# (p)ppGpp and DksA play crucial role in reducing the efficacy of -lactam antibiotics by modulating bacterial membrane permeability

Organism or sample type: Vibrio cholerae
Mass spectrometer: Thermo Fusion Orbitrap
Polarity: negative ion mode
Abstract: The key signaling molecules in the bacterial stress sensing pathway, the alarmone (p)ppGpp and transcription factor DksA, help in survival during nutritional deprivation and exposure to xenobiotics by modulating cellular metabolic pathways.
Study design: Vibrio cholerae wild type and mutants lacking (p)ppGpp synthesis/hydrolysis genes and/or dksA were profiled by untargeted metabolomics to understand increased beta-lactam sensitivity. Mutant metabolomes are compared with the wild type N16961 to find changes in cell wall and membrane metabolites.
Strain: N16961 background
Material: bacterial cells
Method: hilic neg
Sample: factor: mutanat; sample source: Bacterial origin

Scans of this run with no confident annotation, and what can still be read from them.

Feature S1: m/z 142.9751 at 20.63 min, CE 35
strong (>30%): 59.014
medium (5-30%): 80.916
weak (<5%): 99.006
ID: Tentative composition C2H4ClO5-. This ion alone may not settle the call. The spectrum may be mixed.

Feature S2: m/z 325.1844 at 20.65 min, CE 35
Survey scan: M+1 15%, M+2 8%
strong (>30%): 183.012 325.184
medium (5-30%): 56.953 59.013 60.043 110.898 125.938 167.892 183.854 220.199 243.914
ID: Ion formula C18H29O3S-; adduct and structure open. This scan alone may not settle the call.

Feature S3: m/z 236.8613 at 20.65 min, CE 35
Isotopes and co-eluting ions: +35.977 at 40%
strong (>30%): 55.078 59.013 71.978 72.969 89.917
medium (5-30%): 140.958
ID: Likely inorganic or metal-containing ion.

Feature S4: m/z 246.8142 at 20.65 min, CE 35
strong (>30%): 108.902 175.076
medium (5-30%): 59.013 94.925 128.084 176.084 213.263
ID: Likely inorganic or metal-containing ion. This scan alone may not settle the call. The spectrum may be mixed.

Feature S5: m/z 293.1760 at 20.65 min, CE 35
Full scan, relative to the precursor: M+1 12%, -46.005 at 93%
strong (>30%): 220.146 [C14H20O2-•] 221.154 [C14H21O2- (C3H4O2 lost)] 236.105 [C13H16O4-•]
medium (5-30%): 64.980 90.050 92.002 110.957 204.924 212.816 240.911 276.969
ID: Ion formula C17H25O4-; adduct and structure open. This scan alone may not settle the call.

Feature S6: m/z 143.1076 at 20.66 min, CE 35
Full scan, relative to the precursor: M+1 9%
strong (>30%): 59.014 [C2H3O2- (C6H12 lost)] 143.107 [C8H15O2- precursor]
medium (5-30%): 80.916
ID: Ion C8H15O2-, likely [M-H]- of C8H16O2; structure open.
Candidates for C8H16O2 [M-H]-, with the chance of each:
Hexyl acetate, CCCCCCOC(C)=O (0.25)
none of these (0.75)

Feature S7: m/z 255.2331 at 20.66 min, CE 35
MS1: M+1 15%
strong (>30%): 59.013 [C2H3O2- (C14H28 lost)] 255.233 [C16H31O2- precursor]
weak (<5%): 53.017 62.902 156.990 158.164 194.808 206.122 214.209
ID: Ion C16H31O2-, likely [M-H]- of C16H32O2; structure open.
Candidates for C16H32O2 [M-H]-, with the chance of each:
Tetradecyl acetate, CCCCCCCCCCCCCCOC(C)=O (0.08)
tetradecan-2-yl acetate, CCCCCCCCCCCCC(C)OC(C)=O (0.04)
none of these (0.88)

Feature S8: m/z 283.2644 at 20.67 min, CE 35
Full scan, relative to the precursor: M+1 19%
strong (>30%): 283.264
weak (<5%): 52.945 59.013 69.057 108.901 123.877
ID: Ion C18H35O2-, likely [M-H]- of C18H36O2; structure open.
